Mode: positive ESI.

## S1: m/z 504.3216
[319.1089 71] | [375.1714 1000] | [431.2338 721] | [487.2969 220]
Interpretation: Ion formula probably C29H47NO4P+. Estimated probability 0.59. Observed at 5.7 min.
Ranked candidates for C29H43O4P [M+NH4]+: CC(C)(C)c1cc2c(c(C(C)(C)C)c1)OP(=O)(O)Oc1c(cc(C(C)(C)C)cc1C(C)(C)C)C2, p=0.47 | not listed, p=0.53
Assigned peaks: m/z 487.2969 C29H44O4P+ (loss of NH3) | m/z 431.2338 C25H36O4P+ (loss of C4H11N) | m/z 375.1714 C21H28O4P+ (loss of C8H19N) | m/z 319.1089 C17H20O4P+ (loss of C12H27N)

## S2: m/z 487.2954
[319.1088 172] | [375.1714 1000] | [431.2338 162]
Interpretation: Tentatively CC(C)(C)c1cc2c(c(C(C)(C)C)c1)OP(=O)(O)Oc1c(cc(C(C)(C)C)cc1C(C)(C)C)C2 (C29H43O4P, [M+H]+). Likely class: Organic phosphoric acids and derivatives. Estimated probability 0.54. Observed at 5.6 min.
Ranked candidates for C29H43O4P [M+H]+: CC(C)(C)c1cc2c(c(C(C)(C)C)c1)OP(=O)(O)Oc1c(cc(C(C)(C)C)cc1C(C)(C)C)C2, p=0.54 | CC(C)(C)c1ccc2c(C(C)(C)C)c1Cc1c(C(C)(C)C)ccc(c1C(C)(C)C)OP(=O)(O)O2, p=0.04 | COP1(=O)Oc2c(cc(C(C)(C)C)cc2C(C)(C)C)-c2cc(C(C)(C)C)cc(C(C)(C)C)c2O1, p=0.04 | CC(C)(C)c1cc2c(c(C(C)(C)C)c1)Cc1c(cc(C(C)(C)C)cc1C(C)(C)C)OP(=O)(O)O2, p=0.04 | not listed, p=0.34
Assigned peaks: m/z 431.2338 C25H36O4P+ (loss of C4H8) | m/z 375.1714 C21H28O4P+ (loss of C8H16) | m/z 319.1088 C17H20O4P+ (loss of C12H24)

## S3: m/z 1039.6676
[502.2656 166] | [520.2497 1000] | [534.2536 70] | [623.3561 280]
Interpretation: Ion formula probably C52H101N2O14P2+. A better scan would help confirm this. Some main peaks are unassigned, so the spectrum may be mixed. Observed at 6.8 min.

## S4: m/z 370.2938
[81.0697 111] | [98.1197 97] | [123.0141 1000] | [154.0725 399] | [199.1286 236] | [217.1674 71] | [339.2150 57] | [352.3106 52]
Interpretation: Ion formula probably C21H40NO4+. Some main peaks are unassigned, so the spectrum may be mixed. Observed at 6.4 min.

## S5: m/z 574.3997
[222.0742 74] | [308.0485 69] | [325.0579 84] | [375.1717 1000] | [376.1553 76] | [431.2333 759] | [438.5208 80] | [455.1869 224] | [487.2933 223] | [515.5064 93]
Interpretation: Candidate ion formulas, none certain: C34H57NO4P+ (score 0.13, explains 58%). Observed at 5.8 min.

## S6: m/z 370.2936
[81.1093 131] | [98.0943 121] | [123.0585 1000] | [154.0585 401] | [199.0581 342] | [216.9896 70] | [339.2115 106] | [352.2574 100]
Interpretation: Ion formula probably C21H40NO4+. A better scan would help confirm this. Some main peaks are unassigned, so the spectrum may be mixed. Observed at 6.6 min.

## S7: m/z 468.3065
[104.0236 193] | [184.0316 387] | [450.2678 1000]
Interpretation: Composition C22H47NO7P+; not identified further. A better scan would help confirm this. Some main peaks are unassigned, so the spectrum may be mixed. Observed at 6.3 min.

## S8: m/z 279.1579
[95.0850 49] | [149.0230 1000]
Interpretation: Tentatively Dibutyl phthalate, CCCCOC(=O)c1ccccc1C(=O)OCCCC or a related isomer (C16H22O4, [M+H]+). Estimated probability 0.52. Observed at 5.6 min.
Ranked candidates for C16H22O4 [M+H]+: Dibutyl phthalate, CCCCOC(=O)c1ccccc1C(=O)OCCCC, p=0.52 | Diisobutyl phthalate, CC(C)COC(=O)c1ccccc1C(=O)OCC(C)C, p=0.07 | MEHP, CCCCC(CC)COC(=O)c1ccccc1C(=O)O, p=0.05 | not listed, p=0.36
Assigned peaks: m/z 149.0230 C8H5O3+ (loss of C8H18O) | m/z 95.0850 C7H11+ (loss of C9H12O4)

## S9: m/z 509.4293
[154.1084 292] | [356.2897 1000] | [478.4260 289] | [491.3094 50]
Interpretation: Candidate ion formulas, none certain: C30H57N2O4+ (score 0.34, explains 55%). Observed at 6.3 min.

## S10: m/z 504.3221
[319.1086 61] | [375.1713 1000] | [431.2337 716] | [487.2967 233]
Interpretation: Ion formula probably C29H47NO4P+. Estimated probability 0.59. Observed at 5.5 min.
Ranked candidates for C29H43O4P [M+NH4]+: CC(C)(C)c1cc2c(c(C(C)(C)C)c1)OP(=O)(O)Oc1c(cc(C(C)(C)C)cc1C(C)(C)C)C2, p=0.47 | not listed, p=0.53
Assigned peaks: m/z 487.2967 C29H44O4P+ (loss of NH3) | m/z 431.2337 C25H36O4P+ (loss of C4H11N) | m/z 375.1713 C21H28O4P+ (loss of C8H19N) | m/z 319.1086 C17H20O4P+ (loss of C12H27N)

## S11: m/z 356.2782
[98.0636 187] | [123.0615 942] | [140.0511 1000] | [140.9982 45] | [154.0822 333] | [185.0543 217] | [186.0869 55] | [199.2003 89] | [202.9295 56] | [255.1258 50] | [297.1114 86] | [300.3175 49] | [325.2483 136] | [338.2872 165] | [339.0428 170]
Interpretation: Ion formula probably C20H38NO4+. A better scan would help confirm this. Some main peaks are unassigned, so the spectrum may be mixed. Observed at 5.7 min.

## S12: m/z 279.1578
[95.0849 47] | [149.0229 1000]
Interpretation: Tentatively Dibutyl phthalate, CCCCOC(=O)c1ccccc1C(=O)OCCCC or a related isomer (C16H22O4, [M+H]+). Likely class: Benzene and substituted derivatives. Estimated probability 0.52. Observed at 6.5 min.
Ranked candidates for C16H22O4 [M+H]+: Dibutyl phthalate, CCCCOC(=O)c1ccccc1C(=O)OCCCC, p=0.52 | Diisobutyl phthalate, CC(C)COC(=O)c1ccccc1C(=O)OCC(C)C, p=0.07 | MEHP, CCCCC(CC)COC(=O)c1ccccc1C(=O)O, p=0.05 | not listed, p=0.36
Assigned peaks: m/z 149.0229 C8H5O3+ (loss of C8H18O) | m/z 95.0849 C7H11+ (loss of C9H12O4)

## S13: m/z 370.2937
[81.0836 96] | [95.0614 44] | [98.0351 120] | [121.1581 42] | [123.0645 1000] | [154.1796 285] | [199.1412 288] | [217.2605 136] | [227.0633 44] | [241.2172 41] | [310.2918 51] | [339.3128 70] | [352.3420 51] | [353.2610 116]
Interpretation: Ion formula probably C21H40NO4+. A better scan would help confirm this. Estimated probability 0.74. Observed at 7.0 min.
Assigned peaks: m/z 123.0645 C4H11O4+

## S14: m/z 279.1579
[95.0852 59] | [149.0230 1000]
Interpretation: Tentatively Dibutyl phthalate, CCCCOC(=O)c1ccccc1C(=O)OCCCC or a related isomer (C16H22O4, [M+H]+). Likely class: Benzene and substituted derivatives. Estimated probability 0.52. Observed at 5.8 min.
Ranked candidates for C16H22O4 [M+H]+: Dibutyl phthalate, CCCCOC(=O)c1ccccc1C(=O)OCCCC, p=0.52 | Diisobutyl phthalate, CC(C)COC(=O)c1ccccc1C(=O)OCC(C)C, p=0.07 | MEHP, CCCCC(CC)COC(=O)c1ccccc1C(=O)O, p=0.05 | not listed, p=0.36
Assigned peaks: m/z 149.0230 C8H5O3+ (loss of C8H18O) | m/z 95.0852 C7H11+ (loss of C9H12O4)

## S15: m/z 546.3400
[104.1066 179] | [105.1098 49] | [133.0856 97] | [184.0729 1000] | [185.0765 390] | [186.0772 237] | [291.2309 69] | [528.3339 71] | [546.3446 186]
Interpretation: Low-mass fragments fit 133.0856 C6H13O3+, 104.1066 C5H14NO+. Often a marker: 104.1066 (choline); isomers are possible. Observed at 6.6 min.

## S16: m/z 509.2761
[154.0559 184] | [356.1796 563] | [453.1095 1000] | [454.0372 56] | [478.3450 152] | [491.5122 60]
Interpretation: Composition C29H43NaO4P+; not identified further. Another ion of the same compound would help confirm this. Observed at 6.0 min.

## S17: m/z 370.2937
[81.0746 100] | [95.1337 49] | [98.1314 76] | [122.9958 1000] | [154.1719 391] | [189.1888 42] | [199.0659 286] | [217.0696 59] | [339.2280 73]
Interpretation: Ion formula probably C21H40NO4+. A better scan would help confirm this. Observed at 5.8 min.

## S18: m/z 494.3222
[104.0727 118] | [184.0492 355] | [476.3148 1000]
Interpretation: Ion formula probably C24H49NO7P+. A better scan would help confirm this. Observed at 6.5 min.

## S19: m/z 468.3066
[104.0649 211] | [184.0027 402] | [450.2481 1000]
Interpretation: Ion formula probably C22H47NO7P+. A better scan would help confirm this. Some main peaks are unassigned, so the spectrum may be mixed. Observed at 6.1 min.

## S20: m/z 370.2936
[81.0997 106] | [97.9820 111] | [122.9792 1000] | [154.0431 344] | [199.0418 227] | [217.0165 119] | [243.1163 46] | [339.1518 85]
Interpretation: Ion formula probably C21H40NO4+. Observed at 6.1 min.

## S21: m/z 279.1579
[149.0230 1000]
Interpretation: Tentatively Dibutyl phthalate, CCCCOC(=O)c1ccccc1C(=O)OCCCC or a related isomer (C16H22O4, [M+H]+). Estimated probability 0.51. Observed at 6.7 min.
Ranked candidates for C16H22O4 [M+H]+: Dibutyl phthalate, CCCCOC(=O)c1ccccc1C(=O)OCCCC, p=0.51 | Diisobutyl phthalate, CC(C)COC(=O)c1ccccc1C(=O)OCC(C)C, p=0.07 | MEHP, CCCCC(CC)COC(=O)c1ccccc1C(=O)O, p=0.05 | not listed, p=0.37
Assigned peaks: m/z 149.0230 C8H5O3+ (loss of C8H18O)

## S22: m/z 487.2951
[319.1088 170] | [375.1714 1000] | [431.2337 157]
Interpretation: Tentatively CC(C)(C)c1cc2c(c(C(C)(C)C)c1)OP(=O)(O)Oc1c(cc(C(C)(C)C)cc1C(C)(C)C)C2 (C29H43O4P, [M+H]+). Likely class: Organic phosphoric acids and derivatives. Estimated probability 0.53. Observed at 5.8 min.
Ranked candidates for C29H43O4P [M+H]+: CC(C)(C)c1cc2c(c(C(C)(C)C)c1)OP(=O)(O)Oc1c(cc(C(C)(C)C)cc1C(C)(C)C)C2, p=0.53 | CC(C)(C)c1ccc2c(C(C)(C)C)c1Cc1c(C(C)(C)C)ccc(c1C(C)(C)C)OP(=O)(O)O2, p=0.04 | COP1(=O)Oc2c(cc(C(C)(C)C)cc2C(C)(C)C)-c2cc(C(C)(C)C)cc(C(C)(C)C)c2O1, p=0.04 | CC(C)(C)c1cc2c(c(C(C)(C)C)c1)Cc1c(cc(C(C)(C)C)cc1C(C)(C)C)OP(=O)(O)O2, p=0.04 | not listed, p=0.35
Assigned peaks: m/z 431.2337 C25H36O4P+ (loss of C4H8) | m/z 375.1714 C21H28O4P+ (loss of C8H16) | m/z 319.1088 C17H20O4P+ (loss of C12H24)

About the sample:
Organism: Homo sapiens
Acquired on: LTQ Velos ETD
Preparation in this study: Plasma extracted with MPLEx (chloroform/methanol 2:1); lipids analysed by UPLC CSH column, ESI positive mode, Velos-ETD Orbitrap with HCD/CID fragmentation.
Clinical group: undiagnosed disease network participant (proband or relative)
Method: LC-MS/MS lipidomics, positive mode
Material: blood plasma
Title: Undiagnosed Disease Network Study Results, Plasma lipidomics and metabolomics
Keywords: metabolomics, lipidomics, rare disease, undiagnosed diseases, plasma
